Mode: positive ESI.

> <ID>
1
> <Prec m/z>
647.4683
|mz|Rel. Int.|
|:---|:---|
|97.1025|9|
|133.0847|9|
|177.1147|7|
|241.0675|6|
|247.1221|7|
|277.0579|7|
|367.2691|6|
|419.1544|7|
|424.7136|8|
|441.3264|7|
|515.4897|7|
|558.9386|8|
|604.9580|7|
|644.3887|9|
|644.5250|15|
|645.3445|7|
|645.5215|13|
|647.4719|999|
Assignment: The ion is C33H68NaO10+. This ion alone may not settle the call. Elutes at 455 s.

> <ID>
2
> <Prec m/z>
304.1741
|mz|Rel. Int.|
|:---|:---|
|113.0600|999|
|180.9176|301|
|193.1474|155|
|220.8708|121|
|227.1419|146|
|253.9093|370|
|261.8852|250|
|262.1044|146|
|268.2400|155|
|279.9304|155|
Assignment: The ion is C14H26NO6+. This scan alone may not settle the call. Elutes at 564 s.

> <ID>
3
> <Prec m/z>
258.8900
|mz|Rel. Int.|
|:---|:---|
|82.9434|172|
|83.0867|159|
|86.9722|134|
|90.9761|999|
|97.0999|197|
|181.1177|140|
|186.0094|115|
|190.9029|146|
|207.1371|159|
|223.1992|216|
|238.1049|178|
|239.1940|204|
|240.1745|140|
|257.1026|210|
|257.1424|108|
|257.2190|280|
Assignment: No annotation. Elutes at 554 s.

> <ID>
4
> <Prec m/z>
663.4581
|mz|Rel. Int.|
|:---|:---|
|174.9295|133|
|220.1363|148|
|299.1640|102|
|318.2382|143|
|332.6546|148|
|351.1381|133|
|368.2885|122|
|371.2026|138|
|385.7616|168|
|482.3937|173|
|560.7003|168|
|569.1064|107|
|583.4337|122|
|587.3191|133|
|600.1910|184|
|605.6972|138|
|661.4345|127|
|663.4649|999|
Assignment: Best ion formula, uncertain: C33H68NaO11+. This ion alone may not settle the call. Elutes at 393 s.

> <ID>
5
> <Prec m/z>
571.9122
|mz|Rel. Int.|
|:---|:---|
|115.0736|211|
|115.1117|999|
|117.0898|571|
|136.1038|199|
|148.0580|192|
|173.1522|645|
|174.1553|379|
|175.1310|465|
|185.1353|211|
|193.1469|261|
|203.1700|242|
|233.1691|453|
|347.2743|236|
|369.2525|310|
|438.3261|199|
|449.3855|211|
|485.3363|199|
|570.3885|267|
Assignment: Unknown. Elutes at 508 s.

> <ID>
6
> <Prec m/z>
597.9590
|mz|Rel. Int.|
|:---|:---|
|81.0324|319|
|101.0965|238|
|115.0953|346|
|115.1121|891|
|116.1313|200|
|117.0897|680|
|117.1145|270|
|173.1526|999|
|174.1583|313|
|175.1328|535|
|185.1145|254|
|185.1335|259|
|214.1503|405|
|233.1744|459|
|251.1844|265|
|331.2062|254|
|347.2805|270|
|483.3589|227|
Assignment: Fragments with one fitting formula: 117.1145 C4H13N4+. Elutes at 520 s.

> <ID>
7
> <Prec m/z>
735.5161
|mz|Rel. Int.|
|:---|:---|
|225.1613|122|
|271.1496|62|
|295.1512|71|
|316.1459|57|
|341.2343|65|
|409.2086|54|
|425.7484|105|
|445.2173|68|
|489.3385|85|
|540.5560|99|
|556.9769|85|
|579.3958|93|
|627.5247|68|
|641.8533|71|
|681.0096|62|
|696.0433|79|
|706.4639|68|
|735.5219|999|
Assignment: Best ion formula, uncertain: C37H76NaO12+. This ion alone may not settle the call. Elutes at 426 s.

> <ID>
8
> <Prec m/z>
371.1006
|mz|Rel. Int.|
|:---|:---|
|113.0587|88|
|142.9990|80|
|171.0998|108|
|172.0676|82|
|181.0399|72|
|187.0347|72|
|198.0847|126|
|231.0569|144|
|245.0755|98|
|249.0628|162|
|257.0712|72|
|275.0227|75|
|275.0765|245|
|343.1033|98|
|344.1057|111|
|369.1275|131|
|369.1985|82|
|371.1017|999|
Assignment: Precursor loses CO to 343.1033. Elutes at 275 s.

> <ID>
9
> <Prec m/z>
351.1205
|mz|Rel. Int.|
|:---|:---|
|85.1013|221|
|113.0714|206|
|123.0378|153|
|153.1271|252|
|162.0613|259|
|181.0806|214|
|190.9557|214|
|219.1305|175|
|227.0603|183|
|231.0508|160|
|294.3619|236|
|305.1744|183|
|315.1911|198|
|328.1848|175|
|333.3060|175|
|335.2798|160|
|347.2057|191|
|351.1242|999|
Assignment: Best ion formula, uncertain: C19H20NaO5+. This ion alone may not settle the call. Some main peaks are unassigned, so the spectrum may be mixed. Elutes at 343 s.

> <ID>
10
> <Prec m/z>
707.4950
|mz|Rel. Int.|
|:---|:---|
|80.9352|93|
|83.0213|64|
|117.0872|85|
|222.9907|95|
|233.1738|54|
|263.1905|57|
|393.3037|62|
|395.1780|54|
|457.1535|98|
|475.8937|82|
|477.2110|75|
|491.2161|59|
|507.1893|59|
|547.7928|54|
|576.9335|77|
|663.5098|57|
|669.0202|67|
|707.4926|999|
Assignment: Precursor loses CO2 to 663.5098. Best ion formula, uncertain: C35H72NaO12+. This ion alone may not settle the call. Elutes at 413 s.

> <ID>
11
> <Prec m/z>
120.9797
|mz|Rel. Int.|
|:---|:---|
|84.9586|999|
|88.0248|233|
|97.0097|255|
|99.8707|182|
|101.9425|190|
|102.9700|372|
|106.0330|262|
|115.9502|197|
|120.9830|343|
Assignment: Precursor loses H2O to 102.9700, 2 H2O to 84.9586. Elutes at 338 s.

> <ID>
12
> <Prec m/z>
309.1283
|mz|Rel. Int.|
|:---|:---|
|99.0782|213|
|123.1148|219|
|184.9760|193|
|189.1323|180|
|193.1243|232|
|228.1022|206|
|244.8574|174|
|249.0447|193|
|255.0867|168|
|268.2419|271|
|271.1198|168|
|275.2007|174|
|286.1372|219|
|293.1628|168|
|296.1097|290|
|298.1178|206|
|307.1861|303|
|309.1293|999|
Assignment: Best ion formula, uncertain: C14H22NaO6+. This ion alone may not settle the call. Some main peaks are unassigned, so the spectrum may be mixed. Elutes at 269 s.

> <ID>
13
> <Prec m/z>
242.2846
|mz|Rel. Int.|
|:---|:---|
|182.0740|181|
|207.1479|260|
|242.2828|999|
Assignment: The ion is C16H36N+. This scan alone may not settle the call. Elutes at 497 s.

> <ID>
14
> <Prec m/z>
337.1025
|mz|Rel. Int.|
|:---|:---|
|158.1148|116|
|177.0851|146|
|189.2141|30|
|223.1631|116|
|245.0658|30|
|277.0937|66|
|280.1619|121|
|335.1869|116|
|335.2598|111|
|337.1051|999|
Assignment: Best ion formula, uncertain: C18H18NaO5+. This ion alone may not settle the call. Elutes at 537 s.

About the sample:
Species: Homo sapiens
Instrument: maXis
Sample: material: skin swab, lower back; time: Week 5; method: reverse phase C18, positive ESI, Maxis Impact II; clinical group: healthy
Title: Lululemon clothes study
Tags: clothes, beauty
